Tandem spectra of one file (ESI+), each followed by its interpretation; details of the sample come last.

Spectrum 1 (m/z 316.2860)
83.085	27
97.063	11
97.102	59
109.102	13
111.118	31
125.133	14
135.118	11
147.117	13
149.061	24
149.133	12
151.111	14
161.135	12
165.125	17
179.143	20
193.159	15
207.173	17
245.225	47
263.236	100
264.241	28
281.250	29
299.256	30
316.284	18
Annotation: Likely formula C18H34O3 ([M+NH4]+, ion C18H38NO3+). This scan alone may not settle the call. It comes off at 4.9 min.
Structure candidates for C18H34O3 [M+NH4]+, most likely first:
  FA 18:1+1O, CCCCCCCCC1OC1CCCCCCCC(=O)O 14%
  something else 86%
Peak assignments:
  m/z 83.085 C6H11+
  m/z 97.102 C7H13+
  m/z 109.102 C8H13+
  m/z 125.133 C9H17+
  m/z 135.118 C10H15+
  m/z 147.117 C11H15+
  m/z 149.133 C11H17+
  m/z 151.111 C10H15O+
  m/z 245.225 C18H29+ (H9NO3 lost)
  m/z 263.236 C18H31O+ (2 H2O + NH3 lost)
  m/z 299.256 C18H35O3+ (NH3 lost)
  m/z 316.284 C18H38NO3+ precursor

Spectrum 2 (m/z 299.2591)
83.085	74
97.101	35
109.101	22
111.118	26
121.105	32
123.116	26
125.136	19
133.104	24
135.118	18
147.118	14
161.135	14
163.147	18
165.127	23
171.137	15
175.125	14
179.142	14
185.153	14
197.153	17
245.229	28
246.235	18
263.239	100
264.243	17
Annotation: Ion formula probably C18H35O3+. It comes off at 5.0 min.
Peak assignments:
  m/z 83.085 C6H11+
  m/z 97.101 C7H13+
  m/z 109.101 C8H13+
  m/z 111.118 C8H15+
  m/z 123.116 C9H15+
  m/z 163.147 C12H19+
  m/z 171.137 C10H19O2+
  m/z 185.153 C11H21O2+
  m/z 197.153 C12H21O2+
  m/z 263.239 C18H31O+ (2 H2O lost)

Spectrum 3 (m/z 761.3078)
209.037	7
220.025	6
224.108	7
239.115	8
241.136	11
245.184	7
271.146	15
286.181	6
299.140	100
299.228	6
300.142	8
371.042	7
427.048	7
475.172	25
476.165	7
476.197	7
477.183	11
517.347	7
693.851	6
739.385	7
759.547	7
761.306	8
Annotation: Ion formula probably C39H45N4O12+. This scan alone may not settle the call. It comes off at 5.0 min.
Structure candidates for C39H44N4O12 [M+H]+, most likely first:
  Bilirubin glucuronide, C=CC1=C(C)C(=Cc2[nH]c(Cc3[nH]c(C=C4NC(=O)C(C)=C4C=C)c(C)c3CCC(=O)O)c(CCC(=O)OC3OC(C(=O)O)C(O)C(O)C3O)c2C)NC1=O 17%
  mono(glucosyluronic acid)bilirubin, C=CC1=C(C)C(=Cc2[nH]c(Cc3[nH]c(C=C4NC(=O)C(C)=C4C=C)c(C)c3CCC(=O)OC3OC(C(=O)O)C(O)C(O)C3O)c(CCC(=O)O)c2C)NC1=O 10%
  C=CC1=C(C)C(=Cc2[nH]c(Cc3[nH]c(C=C4NC(=O)C(C)=C4C=C)c(C)c3CCC(=O)O)c(CCC(=O)OC3C(O)OC(C(=O)O)C(O)C3O)c2C)NC1=O 5%
  something else 68%
Peak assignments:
  m/z 220.025 C10H6NO5+
  m/z 224.108 C15H14NO+
  m/z 245.184 C12H25N2O3+
  m/z 271.146 C16H19N2O2+
  m/z 286.181 C18H24NO2+
  m/z 299.140 C17H19N2O3+
  m/z 476.165 C22H26N3O9+
  m/z 476.197 C30H26N3O3+
  m/z 761.306 C39H45N4O12+ precursor

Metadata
Organism: Homo sapiens
Instrument: impact
Method: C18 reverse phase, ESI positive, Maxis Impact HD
Clinical group: healthy
Time: day 12
Extract: ethanol-water (9:1)
Material: feces
Study: Malawi Legume Study
